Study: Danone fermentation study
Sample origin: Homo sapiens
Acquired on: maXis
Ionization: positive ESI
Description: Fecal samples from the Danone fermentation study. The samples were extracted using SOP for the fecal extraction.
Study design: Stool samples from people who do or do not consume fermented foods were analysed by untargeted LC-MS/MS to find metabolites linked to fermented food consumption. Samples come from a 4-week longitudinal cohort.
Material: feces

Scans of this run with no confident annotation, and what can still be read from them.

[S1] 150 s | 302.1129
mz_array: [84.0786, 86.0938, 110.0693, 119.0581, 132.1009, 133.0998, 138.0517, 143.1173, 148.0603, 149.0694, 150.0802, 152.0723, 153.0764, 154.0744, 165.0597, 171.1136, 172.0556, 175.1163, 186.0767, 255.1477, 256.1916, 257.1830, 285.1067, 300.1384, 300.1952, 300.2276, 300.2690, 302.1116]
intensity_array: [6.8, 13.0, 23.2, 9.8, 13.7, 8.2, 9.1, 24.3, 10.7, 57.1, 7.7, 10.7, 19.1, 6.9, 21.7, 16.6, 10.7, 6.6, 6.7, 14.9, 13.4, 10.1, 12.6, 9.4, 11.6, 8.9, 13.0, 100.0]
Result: Ion formula probably C15H16N3O4+. A better scan would help confirm this.

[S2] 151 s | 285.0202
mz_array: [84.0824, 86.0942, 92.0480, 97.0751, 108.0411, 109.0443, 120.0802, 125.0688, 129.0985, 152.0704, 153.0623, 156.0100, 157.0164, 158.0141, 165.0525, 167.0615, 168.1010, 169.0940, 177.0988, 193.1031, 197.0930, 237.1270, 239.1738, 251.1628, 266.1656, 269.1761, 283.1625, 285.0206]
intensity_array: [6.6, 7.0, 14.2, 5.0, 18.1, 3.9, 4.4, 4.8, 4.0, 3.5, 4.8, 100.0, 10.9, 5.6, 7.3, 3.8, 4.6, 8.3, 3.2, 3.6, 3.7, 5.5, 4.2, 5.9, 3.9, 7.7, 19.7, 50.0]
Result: Tentatively Sulfachloropyridazine, Nc1ccc(S(=O)(=O)Nc2ccc(Cl)nn2)cc1 (C10H9ClN4O2S, [M+H]+). Likely class: Benzene and substituted derivatives. Confidence 0.56.
Assigned peaks: 285.0206 = C10H10ClN4O2S+ (precursor); 156.0100 = C6H6NO2S+ (C4H4ClN3 lost); 120.0802 = C8H10N+ (C2ClN3O2S lost); 92.0480 = C6H6N+ (C4H4ClN3O2S lost)
Chance of each structure for C10H9ClN4O2S [M+H]+: Sulfachloropyridazine, Nc1ccc(S(=O)(=O)Nc2ccc(Cl)nn2)cc1 56%; Sulfaclozine, Nc1ccc(S(=O)(=O)Nc2cncc(Cl)n2)cc1 37%; sulfachlorpyrazine, Nc1ccc(S(=O)(=O)Nc2cnc(Cl)cn2)cc1 4%; something else 3%

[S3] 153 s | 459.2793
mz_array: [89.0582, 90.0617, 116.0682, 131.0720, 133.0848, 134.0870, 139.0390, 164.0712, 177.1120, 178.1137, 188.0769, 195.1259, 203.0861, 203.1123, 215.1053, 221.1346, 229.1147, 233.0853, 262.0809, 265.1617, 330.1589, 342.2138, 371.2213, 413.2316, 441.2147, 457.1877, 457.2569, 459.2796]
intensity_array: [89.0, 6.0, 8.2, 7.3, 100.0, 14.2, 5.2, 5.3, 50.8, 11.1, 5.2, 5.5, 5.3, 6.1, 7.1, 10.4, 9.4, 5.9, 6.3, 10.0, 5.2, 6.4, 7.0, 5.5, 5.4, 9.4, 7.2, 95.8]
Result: [M+H]+ of C20H42O11, probably decaethylene glycol, OCCOCCOCCOCCOCCOCCOCCOCCOCCOCCO. Likely class: Organooxygen compounds. Confidence 0.80.
Assigned peaks: 459.2796 = C20H43O11+ (precursor); 215.1053 = C14H15O2+; 177.1120 = C8H17O4+ (piece *CCOCCOCCOCCO); 139.0390 = C7H7O3+; 133.0848 = C6H13O3+ (piece *CCOCCOCCO)
Chance of each structure for C20H42O11 [M+H]+: decaethylene glycol, OCCOCCOCCOCCOCCOCCOCCOCCOCCOCCO 80%; something else 20%

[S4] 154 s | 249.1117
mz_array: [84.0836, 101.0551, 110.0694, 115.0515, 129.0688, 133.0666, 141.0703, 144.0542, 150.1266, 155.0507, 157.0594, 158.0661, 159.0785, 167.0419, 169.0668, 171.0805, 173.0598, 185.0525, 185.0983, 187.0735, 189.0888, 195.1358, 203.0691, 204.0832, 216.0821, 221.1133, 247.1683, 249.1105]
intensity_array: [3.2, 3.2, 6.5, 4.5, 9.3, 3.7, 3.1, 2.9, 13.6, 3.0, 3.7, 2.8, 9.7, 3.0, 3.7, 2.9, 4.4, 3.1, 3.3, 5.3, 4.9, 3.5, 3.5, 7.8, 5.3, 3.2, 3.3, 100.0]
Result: Ion formula probably C14H17O4+.

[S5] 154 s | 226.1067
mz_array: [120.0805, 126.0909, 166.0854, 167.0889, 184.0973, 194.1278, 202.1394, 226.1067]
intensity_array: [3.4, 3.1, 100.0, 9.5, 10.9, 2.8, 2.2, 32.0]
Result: Ion formula probably C11H16NO4+. Another ion of the same compound would help confirm this. Confidence 0.76.
Assigned peaks: 226.1067 = C11H16NO4+ (precursor); 166.0854 = C9H12NO2+ (C2H4O2 lost)

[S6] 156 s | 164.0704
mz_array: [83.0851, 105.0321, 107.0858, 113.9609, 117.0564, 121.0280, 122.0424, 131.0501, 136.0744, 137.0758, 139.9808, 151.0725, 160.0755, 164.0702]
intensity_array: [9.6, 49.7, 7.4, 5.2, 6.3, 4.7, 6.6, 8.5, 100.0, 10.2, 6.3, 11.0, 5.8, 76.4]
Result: The ion is C9H10NO2+. A better scan would help confirm this. Confidence 0.97.
Assigned peaks: 164.0702 = C9H10NO2+ (precursor); 136.0744 = C8H10NO+ (CO lost); 121.0280 = C7H5O2+ (C2H5N lost); 105.0321 = C7H5O+ (C2H5NO lost)

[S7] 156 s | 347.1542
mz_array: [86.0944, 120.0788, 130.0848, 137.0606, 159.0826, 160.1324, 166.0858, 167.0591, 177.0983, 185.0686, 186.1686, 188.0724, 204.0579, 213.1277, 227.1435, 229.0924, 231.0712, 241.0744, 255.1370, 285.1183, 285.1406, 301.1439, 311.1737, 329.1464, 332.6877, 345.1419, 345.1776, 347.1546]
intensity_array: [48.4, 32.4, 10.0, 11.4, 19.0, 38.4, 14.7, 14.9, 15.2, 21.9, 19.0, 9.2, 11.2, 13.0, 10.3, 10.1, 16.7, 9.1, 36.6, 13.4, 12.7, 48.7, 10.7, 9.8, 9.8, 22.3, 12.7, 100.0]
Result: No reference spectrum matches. No confident formula. Low-mass fragments fit 166.0858 C9H12NO2+, 160.1324 C8H18NO2+.

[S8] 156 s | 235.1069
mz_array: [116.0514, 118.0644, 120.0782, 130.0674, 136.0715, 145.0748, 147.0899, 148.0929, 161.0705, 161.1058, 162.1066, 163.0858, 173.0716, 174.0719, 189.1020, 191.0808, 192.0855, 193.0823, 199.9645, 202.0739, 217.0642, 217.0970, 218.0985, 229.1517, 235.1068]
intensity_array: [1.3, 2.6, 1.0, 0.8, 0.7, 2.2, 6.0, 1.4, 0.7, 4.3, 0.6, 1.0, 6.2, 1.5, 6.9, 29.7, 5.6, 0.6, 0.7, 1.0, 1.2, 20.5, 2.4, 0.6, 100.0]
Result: Tentatively 4-(2-hydroxyethyl)-6,7-dimethyl-1H-quinoxaline-2,3-dione, Cc1cc2[nH]c(=O)c(=O)n(CCO)c2cc1C (C12H14N2O3, [M+H]+). Confidence 0.57.
Assigned peaks: 235.1068 = C12H15N2O3+ (precursor); 191.0808 = C10H11N2O2+ (C2H4O lost); 189.1020 = C11H13N2O+ (CH2O2 lost); 161.1058 = C10H13N2+ (C2H2O3 lost); 147.0899 = C9H11N2+ (C3H4O3 lost); 145.0748 = C9H9N2+ (C3H6O3 lost); 118.0644 = C8H8N+ (C4H7NO3 lost)
Chance of each structure for C12H14N2O3 [M+H]+: 4-(2-hydroxyethyl)-6,7-dimethyl-1H-quinoxaline-2,3-dione, Cc1cc2[nH]c(=O)c(=O)n(CCO)c2cc1C 57%; something else 43%

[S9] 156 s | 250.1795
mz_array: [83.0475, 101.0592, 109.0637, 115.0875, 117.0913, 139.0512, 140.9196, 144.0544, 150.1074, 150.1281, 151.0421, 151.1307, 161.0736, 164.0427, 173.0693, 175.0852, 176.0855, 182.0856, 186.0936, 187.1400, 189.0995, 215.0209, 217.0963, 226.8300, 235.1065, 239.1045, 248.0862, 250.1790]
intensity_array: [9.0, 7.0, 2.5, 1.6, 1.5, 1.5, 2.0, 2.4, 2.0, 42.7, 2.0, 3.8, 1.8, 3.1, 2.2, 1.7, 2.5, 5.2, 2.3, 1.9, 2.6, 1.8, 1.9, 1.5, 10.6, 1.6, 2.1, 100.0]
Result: The ion is C15H24NO2+. A better scan would help confirm this.

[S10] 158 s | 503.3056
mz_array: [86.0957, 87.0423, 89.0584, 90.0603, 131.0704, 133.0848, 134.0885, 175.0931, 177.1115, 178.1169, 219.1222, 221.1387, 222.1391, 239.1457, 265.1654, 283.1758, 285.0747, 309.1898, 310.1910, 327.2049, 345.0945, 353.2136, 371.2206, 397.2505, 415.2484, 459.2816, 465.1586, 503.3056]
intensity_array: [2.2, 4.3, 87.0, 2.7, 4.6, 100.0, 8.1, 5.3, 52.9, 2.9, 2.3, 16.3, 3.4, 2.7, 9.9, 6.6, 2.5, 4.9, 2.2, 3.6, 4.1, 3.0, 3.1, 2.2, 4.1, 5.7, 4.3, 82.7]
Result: [M+H]+ of C22H46O12, probably undecaethylene glycol, OCCOCCOCCOCCOCCOCCOCCOCCOCCOCCOCCO. Likely class: Organooxygen compounds. A better scan would help confirm this. Confidence 0.78.
Assigned peaks: 309.1898 = C14H29O7+ (piece *CCOCCOCCOCCOCCOCCOCCO); 177.1115 = C8H17O4+ (piece *CCOCCOCCOCCO); 133.0848 = C6H13O3+ (piece *CCOCCOCCO); 131.0704 = C6H11O3+; 89.0584 = C4H9O2+ (piece *CCOCCO)
Chance of each structure for C22H46O12 [M+H]+: undecaethylene glycol, OCCOCCOCCOCCOCCOCCOCCOCCOCCOCCOCCO 78%; something else 22%

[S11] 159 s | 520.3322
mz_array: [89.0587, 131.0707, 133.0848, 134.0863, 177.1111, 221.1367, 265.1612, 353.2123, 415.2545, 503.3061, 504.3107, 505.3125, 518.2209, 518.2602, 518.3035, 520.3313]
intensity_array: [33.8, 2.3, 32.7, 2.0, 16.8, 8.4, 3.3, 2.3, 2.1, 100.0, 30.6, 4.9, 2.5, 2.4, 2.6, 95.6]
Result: The ion is C22H50NO12+. A better scan would help confirm this.

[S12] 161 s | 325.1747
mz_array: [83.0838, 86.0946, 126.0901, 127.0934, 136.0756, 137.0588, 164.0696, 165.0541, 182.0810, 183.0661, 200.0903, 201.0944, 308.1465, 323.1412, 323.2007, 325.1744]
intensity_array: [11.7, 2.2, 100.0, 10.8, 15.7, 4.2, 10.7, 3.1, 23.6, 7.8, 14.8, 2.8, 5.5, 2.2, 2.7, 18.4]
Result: Ion formula probably C16H25N2O5+. Confidence 0.58.
Assigned peaks: 325.1744 = C16H25N2O5+ (precursor); 308.1465 = C16H22NO5+ (NH3 lost); 200.0903 = C9H14NO4+ (C7H11NO lost); 182.0810 = C9H12NO3+ (C7H13NO2 lost); 164.0696 = C9H10NO2+ (C7H15NO3 lost); 137.0588 = C8H9O2+ (C8H16N2O3 lost); 136.0756 = C8H10NO+ (C8H15NO4 lost); 126.0901 = C7H12NO+ (C9H13NO4 lost)

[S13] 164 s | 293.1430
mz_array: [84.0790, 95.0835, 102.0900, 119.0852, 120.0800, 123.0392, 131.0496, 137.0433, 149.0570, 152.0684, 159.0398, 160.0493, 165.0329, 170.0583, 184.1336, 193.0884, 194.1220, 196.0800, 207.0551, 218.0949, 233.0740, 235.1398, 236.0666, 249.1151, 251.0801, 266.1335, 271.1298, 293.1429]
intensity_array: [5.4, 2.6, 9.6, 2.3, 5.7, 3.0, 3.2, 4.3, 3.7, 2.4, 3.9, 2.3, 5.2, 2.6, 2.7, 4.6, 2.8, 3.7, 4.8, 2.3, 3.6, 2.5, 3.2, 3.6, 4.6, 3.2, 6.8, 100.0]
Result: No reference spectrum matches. No confident formula. Low-mass fragments fit 120.0800 C8H10N+, 119.0852 C9H11+. Commonly read as 120.0800 (phenylalanine immonium), though other structures fit.

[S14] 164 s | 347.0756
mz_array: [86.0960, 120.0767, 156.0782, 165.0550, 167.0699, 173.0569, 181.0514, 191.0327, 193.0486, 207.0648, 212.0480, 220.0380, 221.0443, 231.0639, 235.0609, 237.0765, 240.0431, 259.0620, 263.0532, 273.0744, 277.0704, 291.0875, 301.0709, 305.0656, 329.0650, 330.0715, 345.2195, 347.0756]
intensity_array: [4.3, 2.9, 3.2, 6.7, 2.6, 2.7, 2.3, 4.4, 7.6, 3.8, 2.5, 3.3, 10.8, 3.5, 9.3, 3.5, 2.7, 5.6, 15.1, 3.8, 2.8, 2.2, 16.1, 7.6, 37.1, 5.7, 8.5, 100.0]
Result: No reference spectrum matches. No confident formula. Losses from the precursor: C2H2O3 to 273.0744. Low-mass fragments fit 167.0699 C9H11O3+, 86.0960 C5H12N+.

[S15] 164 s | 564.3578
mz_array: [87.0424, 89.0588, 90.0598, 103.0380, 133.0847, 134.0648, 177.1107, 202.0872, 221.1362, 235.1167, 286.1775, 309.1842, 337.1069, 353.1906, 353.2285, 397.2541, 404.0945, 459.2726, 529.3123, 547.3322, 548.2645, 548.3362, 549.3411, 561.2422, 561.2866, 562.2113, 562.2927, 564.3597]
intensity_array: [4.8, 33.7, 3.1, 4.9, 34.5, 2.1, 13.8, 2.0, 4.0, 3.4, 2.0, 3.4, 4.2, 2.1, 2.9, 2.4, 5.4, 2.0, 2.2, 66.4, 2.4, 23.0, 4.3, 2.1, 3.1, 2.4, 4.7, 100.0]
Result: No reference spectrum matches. No confident formula. Low-mass fragments fit 103.0380 C4H7O3+, 89.0588 C4H9O2+. Commonly read as 89.0588 (polyethylene glycol unit), though other structures fit.

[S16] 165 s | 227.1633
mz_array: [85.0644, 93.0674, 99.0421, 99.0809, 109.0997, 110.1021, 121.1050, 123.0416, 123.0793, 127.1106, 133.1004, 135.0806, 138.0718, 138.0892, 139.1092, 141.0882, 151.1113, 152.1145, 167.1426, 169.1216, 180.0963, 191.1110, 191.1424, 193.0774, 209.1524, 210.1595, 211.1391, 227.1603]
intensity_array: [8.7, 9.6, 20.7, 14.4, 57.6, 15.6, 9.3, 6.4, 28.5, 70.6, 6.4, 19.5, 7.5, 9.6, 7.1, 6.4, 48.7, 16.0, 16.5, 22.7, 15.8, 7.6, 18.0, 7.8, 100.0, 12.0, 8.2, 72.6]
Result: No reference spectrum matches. No confident formula. Losses from the precursor: H2O to 209.1524, 2 H2O to 191.1424, C2H4O2 to 167.1426. Low-mass fragments fit 169.1216 C10H17O2+, 167.1426 C11H19O+, 151.1113 C10H15O+, 85.0644 C5H9O+.

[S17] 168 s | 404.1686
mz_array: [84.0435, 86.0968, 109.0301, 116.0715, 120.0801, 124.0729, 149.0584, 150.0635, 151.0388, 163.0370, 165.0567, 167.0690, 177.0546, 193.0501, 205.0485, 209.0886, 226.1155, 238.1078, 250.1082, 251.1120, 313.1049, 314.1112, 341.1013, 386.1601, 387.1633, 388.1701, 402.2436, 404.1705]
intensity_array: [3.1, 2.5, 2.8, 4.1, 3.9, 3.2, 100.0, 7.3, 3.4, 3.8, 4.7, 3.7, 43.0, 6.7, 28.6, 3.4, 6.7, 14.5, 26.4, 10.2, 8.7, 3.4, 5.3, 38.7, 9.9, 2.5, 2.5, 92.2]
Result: Ion formula probably C21H26NO7+. A better scan would help confirm this. Confidence 0.75.
Assigned peaks: 404.1705 = C21H26NO7+ (precursor); 341.1013 = C19H17O6+ (C2H9NO lost); 313.1049 = C18H17O5+ (C3H9NO2 lost); 205.0485 = C11H9O4+ (C10H17NO3 lost); 177.0546 = C10H9O3+; 149.0584 = C9H9O2+

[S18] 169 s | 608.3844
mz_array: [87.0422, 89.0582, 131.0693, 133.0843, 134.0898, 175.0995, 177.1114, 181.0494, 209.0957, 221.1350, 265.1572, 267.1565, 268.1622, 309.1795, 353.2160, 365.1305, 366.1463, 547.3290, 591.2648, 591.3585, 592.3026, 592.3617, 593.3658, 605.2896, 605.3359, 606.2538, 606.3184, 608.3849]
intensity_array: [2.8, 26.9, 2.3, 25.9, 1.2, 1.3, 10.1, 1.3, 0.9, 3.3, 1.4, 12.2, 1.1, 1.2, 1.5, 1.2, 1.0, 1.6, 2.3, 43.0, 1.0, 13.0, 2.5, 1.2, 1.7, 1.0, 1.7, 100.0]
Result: The ion is C26H58NO14+. A better scan would help confirm this.

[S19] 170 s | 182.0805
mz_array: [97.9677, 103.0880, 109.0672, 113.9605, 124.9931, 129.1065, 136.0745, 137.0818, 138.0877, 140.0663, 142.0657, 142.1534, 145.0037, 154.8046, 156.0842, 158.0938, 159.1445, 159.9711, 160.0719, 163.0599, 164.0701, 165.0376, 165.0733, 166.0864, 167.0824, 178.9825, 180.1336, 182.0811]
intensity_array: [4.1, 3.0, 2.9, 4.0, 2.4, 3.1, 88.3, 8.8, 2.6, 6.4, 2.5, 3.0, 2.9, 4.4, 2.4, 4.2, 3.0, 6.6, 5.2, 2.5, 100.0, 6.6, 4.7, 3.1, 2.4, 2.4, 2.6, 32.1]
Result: C9H12NO3+; most likely C9H11NO3 as [M+H]+. No structure assigned. Confidence 0.86.
Assigned peaks: 182.0811 = C9H12NO3+ (precursor); 164.0701 = C9H10NO2+ (H2O lost); 136.0745 = C8H10NO+ (CH2O2 lost)
